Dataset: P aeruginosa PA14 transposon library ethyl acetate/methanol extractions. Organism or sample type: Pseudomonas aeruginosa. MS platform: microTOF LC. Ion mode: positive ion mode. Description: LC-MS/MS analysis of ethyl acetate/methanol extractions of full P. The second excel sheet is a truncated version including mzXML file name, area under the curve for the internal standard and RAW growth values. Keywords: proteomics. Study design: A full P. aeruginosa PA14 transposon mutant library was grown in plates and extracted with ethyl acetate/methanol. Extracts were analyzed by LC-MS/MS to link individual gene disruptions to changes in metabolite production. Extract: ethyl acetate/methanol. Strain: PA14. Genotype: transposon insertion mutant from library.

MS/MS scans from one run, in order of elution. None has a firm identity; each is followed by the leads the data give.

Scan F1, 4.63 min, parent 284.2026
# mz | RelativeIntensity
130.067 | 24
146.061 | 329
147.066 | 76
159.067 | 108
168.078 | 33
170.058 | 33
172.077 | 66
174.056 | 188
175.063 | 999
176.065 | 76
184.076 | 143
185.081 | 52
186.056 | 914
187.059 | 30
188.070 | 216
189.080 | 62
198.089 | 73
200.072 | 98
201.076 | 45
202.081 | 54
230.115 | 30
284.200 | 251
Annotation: Likely calcium adduct ion: CaC13H30N3O+.

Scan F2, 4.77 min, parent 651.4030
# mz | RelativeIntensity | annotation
85.028 | 67 | C4H5O2+
95.088 | 63 | 
97.065 | 42 | C6H9O+
111.044 | 34 | 
111.115 | 41 | C8H15+
129.056 | 36 | 
135.118 | 138 | C10H15+
137.118 | 33 | 
153.056 | 59 | C8H9O3+
153.130 | 999 | 
154.134 | 38 | 
171.065 | 84 | C8H11O4+
171.139 | 871 | C10H19O2+
172.145 | 62 | 
189.150 | 61 | C10H21O3+
201.076 | 35 | 
213.074 | 38 | 
239.092 | 111 | C12H15O5+
246.897 | 36 | 
275.114 | 87 | C12H19O7+
293.132 | 59 | C23H17+
327.198 | 49 | 
Annotation: The ion is C32H59O13+.

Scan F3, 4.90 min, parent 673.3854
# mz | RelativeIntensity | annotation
169.045 | 85 | 
203.020 | 102 | C7H7O7+
211.130 | 165 | C10H20NaO3+
269.099 | 47 | 
286.191 | 48 | 
308.166 | 47 | 
315.108 | 622 | 
316.107 | 135 | 
333.119 | 111 | 
334.117 | 51 | 
357.193 | 101 | C18H29O7+
366.206 | 46 | 
381.264 | 801 | 
382.263 | 222 | 
428.191 | 44 | 
493.715 | 47 | 
503.249 | 398 | 
527.317 | 468 | C26H48NaO9+
528.325 | 55 | 
537.222 | 47 | 
593.214 | 48 | 
673.381 | 999 | C32H58NaO13+ precursor
Annotation: [M+Na]+ of C32H58O13; a weak lead is Rha-Rha-C10-C10, CCCCCCCC(CC(=O)O)OC(=O)CC(CCCCCCC)OC1OC(C)C(O)C(O)C1OC1OC(C)C(O)C(O)C1O or something close to it.
Possible structures for C32H58O13 [M+Na]+ (probability): Rha-Rha-C10-C10, CCCCCCCC(CC(=O)O)OC(=O)CC(CCCCCCC)OC1OC(C)C(O)C(O)C1OC1OC(C)C(O)C(O)C1O (0.63); CCCCCCCC(CC(=O)O)OC(=O)CC(CCCCCCC)OC1OC(C)C(O)C(OC2OC(C)C(O)C(O)C2O)C1O (0.06); CCCCCCCC(CC(=O)O)OC(=O)CC(CCCCCCC)OC1(OC2OC(C)C(O)C(O)C2O)COC(C)C(O)C1O (0.05); CCCCCC(C)C(CC(=O)O)OC(=O)CC(OC1OC(C)C(O)C(O)C1OC1OC(C)C(O)C(O)C1O)C(C)CCCCC (0.04); other (0.22)

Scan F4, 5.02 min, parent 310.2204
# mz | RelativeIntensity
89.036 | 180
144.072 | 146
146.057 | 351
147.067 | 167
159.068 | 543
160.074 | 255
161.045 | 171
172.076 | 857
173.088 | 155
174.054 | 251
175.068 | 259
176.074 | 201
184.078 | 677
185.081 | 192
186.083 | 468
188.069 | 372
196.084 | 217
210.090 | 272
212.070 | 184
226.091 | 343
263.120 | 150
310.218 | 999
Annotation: Ion formula probably C21H28NO+. A better scan would help confirm this. Some main peaks are unassigned, so the spectrum may be mixed.

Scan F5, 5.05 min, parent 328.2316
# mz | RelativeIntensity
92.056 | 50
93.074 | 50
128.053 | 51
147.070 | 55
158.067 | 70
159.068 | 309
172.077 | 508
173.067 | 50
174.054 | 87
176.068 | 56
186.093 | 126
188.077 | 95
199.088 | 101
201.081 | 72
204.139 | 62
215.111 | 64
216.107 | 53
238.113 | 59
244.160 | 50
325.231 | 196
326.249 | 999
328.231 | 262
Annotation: Ion formula probably C21H30NO2+. A better scan would help confirm this.

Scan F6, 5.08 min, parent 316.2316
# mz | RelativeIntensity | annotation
130.066 | 27 | 
146.058 | 52 | 
147.065 | 55 | 
158.061 | 48 | C10H8NO+
159.068 | 433 | 
160.073 | 25 | 
162.056 | 154 | C9H8NO2+
172.078 | 117 | 
173.077 | 28 | 
174.053 | 39 | 
175.064 | 272 | 
176.069 | 43 | 
177.074 | 26 | 
186.090 | 70 | C12H12NO+
187.067 | 21 | 
188.072 | 167 | C11H10NO2+
189.078 | 88 | 
198.093 | 29 | 
200.102 | 39 | 
298.221 | 43 | 
314.213 | 819 | 
316.228 | 999 | C20H30NO2+ precursor
Annotation: Likely formula C20H29NO2 ([M+H]+, ion C20H30NO2+).
Possible structures for C20H29NO2 [M+H]+ (probability): 1-hydroxy-2-undecylquinolin-4-one, CCCCCCCCCCCc1cc(=O)c2ccccc2n1O (0.46); 3-hydroxy-2-undecyl-1H-quinolin-4-one, CCCCCCCCCCCc1[nH]c2ccccc2c(=O)c1O (0.06); 2-decyl-1-hydroxy-3-methylquinolin-4-one, CCCCCCCCCCc1c(C)c(=O)c2ccccc2n1O (0.04); other (0.44)

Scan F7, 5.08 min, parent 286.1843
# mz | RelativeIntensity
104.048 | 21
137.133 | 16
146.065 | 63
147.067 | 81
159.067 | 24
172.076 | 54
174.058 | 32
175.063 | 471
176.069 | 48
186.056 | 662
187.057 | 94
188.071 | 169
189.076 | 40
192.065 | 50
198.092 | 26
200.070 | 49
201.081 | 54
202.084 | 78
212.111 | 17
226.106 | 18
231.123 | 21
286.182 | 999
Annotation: Likely calcium adduct ion: CaC15H29NNa+.

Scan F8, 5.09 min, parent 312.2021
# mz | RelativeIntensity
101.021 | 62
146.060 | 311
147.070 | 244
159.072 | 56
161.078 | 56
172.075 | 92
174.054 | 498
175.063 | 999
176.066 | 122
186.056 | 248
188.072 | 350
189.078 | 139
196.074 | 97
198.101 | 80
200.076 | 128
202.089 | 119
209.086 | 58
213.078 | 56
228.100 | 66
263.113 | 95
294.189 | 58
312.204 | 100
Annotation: Likely calcium adduct ion: CaC16H34NS+.
